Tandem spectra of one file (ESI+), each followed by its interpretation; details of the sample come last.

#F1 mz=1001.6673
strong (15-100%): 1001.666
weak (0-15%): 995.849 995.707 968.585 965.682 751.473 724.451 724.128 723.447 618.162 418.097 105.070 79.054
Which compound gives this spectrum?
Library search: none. Formula: undetermined. Fragments with one fitting formula: 105.070 C8H9+, 79.054 C6H7+. RT 8.2 min.

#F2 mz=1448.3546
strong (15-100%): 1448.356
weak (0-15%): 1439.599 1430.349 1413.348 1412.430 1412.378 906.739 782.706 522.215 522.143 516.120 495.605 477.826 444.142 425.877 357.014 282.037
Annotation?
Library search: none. Formula: undetermined. Precursor loses H2O to 1430.349, HCl to 1412.378. RT 8.4 min.

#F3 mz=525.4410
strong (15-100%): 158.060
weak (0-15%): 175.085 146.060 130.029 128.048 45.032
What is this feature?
Ion formula probably C34H57N2O2+. This scan alone may not settle the call. RT 7.9 min.
Annotated peaks: m/z 128.048 C9H6N+; m/z 146.060 C9H8NO+; m/z 158.060 C10H8NO+; m/z 175.085 C10H11N2O+

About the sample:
Source: Thapsia garganica
Preparation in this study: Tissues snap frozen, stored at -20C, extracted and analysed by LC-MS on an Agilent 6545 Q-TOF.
Title: Thapsia Chemical Defense
Keywords: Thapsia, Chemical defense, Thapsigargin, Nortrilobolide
